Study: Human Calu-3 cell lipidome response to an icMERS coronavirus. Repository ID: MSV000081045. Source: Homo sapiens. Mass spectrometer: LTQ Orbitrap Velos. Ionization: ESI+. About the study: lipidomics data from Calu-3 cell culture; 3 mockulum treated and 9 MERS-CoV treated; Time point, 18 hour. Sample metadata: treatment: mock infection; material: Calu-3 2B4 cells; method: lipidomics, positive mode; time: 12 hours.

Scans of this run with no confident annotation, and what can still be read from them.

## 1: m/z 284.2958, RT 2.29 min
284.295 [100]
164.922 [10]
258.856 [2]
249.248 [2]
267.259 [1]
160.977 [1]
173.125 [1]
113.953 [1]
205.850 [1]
Best ion formula, uncertain: C18H38NO+.

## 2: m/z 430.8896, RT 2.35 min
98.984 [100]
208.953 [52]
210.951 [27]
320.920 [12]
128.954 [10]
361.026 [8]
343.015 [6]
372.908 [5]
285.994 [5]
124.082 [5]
Reads as inorganic or metal-containing ion. (p = 0.80)

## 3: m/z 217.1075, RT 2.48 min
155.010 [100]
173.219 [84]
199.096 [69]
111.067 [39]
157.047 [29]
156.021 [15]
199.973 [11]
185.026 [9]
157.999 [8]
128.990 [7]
Neutral losses: H2O to 199.096. Fragments with one fitting formula: 111.067 C4H7N4+. Formula: undetermined. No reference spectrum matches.

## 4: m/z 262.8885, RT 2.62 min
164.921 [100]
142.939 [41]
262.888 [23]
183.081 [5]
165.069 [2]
Reads as inorganic or metal-containing ion. (p = 0.65)

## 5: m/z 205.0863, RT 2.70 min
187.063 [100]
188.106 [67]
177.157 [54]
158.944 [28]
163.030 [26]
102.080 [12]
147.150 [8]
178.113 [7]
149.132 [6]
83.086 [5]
Ion formula C12H13O3+; adduct and structure open. This scan alone may not settle the call. Much of the strong signal is not assigned to this ion.

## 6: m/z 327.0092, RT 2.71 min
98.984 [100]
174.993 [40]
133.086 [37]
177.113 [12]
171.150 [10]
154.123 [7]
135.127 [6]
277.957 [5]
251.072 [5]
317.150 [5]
Best ion formula, uncertain: C9H19Cl3O4P+. (p = 0.76).
Chance of each structure for C9H18Cl3O4P [M+H]+: 0.16 Tris(2-chloropropyl) phosphate, CC(Cl)COP(=O)(OCC(C)Cl)OCC(C)Cl; 0.05 Tris(1-chloro-2-propyl)phosphate, CC(CCl)OP(=O)(OC(C)CCl)OC(C)CCl; 0.79 none of these

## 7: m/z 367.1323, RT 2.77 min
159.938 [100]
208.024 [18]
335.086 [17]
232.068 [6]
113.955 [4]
Ion formula C17H23N2O5S+; adduct and structure open. This scan alone may not settle the call. Much of the strong signal is not assigned to this ion.

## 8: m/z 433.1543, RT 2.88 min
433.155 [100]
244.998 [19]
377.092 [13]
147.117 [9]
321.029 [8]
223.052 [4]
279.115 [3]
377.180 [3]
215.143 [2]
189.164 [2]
Neutral losses: C4H8 to 377.092. Fragments with one fitting formula: 147.117 C11H15+. Candidate ion formulas, none certain: C24H27NaO4P+ 0.15. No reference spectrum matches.

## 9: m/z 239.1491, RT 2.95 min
133.086 [100] C6H13O3+
239.149 [22] precursor
177.112 [11] C8H17O4+ loss of C2H6O2
151.097 [9] C6H15O4+ loss of C4H8O2
195.123 [8] C8H19O5+ loss of C2H4O
Tentatively pentaethylene glycol, OCCOCCOCCOCCOCCO (C10H22O6, [M+H]+). Class: Organooxygen compounds. (p = 0.68).
Chance of each structure for C10H22O6 [M+H]+: 0.68 pentaethylene glycol, OCCOCCOCCOCCOCCO; 0.32 none of these

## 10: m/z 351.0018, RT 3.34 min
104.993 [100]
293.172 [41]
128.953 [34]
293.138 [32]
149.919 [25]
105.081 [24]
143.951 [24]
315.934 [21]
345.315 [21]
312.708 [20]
Probably not a sample metabolite as such: salt cluster ion, C8H12O8Na5+. This scan alone may not settle the call. (p = 0.77)

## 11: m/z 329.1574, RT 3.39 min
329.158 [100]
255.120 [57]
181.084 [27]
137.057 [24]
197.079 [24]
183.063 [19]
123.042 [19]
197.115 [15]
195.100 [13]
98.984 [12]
Neutral losses: C5H8O4 to 197.115. Candidate ion formulas, none certain: C14H26NaO7+ 0.18. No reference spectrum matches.

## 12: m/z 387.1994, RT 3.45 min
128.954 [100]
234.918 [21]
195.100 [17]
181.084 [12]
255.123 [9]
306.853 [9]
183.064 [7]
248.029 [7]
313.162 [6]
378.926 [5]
Best ion formula, uncertain: C17H32NaO8+. This scan alone may not settle the call. Much of the strong signal is not assigned to this ion.

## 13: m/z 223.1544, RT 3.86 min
117.091 [100] C6H13O2+
133.086 [48] C6H13O3+ loss of C4H10O2
223.157 [45] precursor
177.113 [8] C8H17O4+ loss of C2H6O
179.128 [7] C8H19O4+ loss of C2H4O
161.117 [6] C8H17O3+ loss of C2H6O2
135.102 [5] C6H15O3+ loss of C4H8O2
123.080 [4] C8H11O+
205.122 [4]
206.118 [3]
Tentatively 3,6,9,12-Tetraoxatetradecan-1-ol, CCOCCOCCOCCOCCO (C10H22O5, [M+H]+). (p = 0.68).
Chance of each structure for C10H22O5 [M+H]+: 0.68 3,6,9,12-Tetraoxatetradecan-1-ol, CCOCCOCCOCCOCCO; 0.32 none of these

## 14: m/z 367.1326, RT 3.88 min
160.043 [100] C6H10NO2S+ (piece *C1NC(C(=O)O)C(C)(C)S1)
217.064 [60]
220.043 [27] C11H10NO2S+
114.037 [11] C5H8NS+
335.106 [11] C16H19N2O4S+ loss of CH4O
200.038 [9] C8H10NO3S+
116.071 [9] C5H10NO2+
234.059 [8] C12H12NO2S+
203.082 [7] C11H11N2O2+
176.071 [6] C10H10NO2+
Likely COC(=O)C(NC(=O)Cc1ccccc1)C1NC(C(=O)O)C(C)(C)S1 (C17H22N2O5S, [M+H]+). (p = 0.72).
Chance of each structure for C17H22N2O5S [M+H]+: 0.72 COC(=O)C(NC(=O)Cc1ccccc1)C1NC(C(=O)O)C(C)(C)S1; 0.28 none of these

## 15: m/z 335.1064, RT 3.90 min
335.105 [100] precursor
160.043 [16] C6H10NO2S+
204.034 [13] C7H10NO4S+
222.044 [12]
217.065 [10] C8H13N2O3S+
176.071 [10] C10H10NO2+
203.082 [6] C11H11N2O2+
174.149 [4]
Tentatively Penicillin G, CC1(C)SC2C(NC(=O)Cc3ccccc3)C(=O)N2C1C(=O)O or a related isomer (C16H18N2O4S, [M+H]+). (p = 0.52).
Chance of each structure for C16H18N2O4S [M+H]+: 0.52 Penicillin G, CC1(C)SC2C(NC(=O)Cc3ccccc3)C(=O)N2C1C(=O)O; 0.14 benzylpenicillenic acid, CC(C)(S)C(NC=C1N=C(Cc2ccccc2)OC1=O)C(=O)O; 0.09 CC1(C)SC(C2N=C(Cc3ccccc3)OC2=O)NC1C(=O)O; 0.09 benzylpenillic acid, CC1(C)SC2C(C(=O)O)N=C(Cc3ccccc3)N2C1C(=O)O; 0.06 CC(C)(S)C1C(=O)OC2C(NC(=O)Cc3ccccc3)C(=O)N21; 0.10 none of these
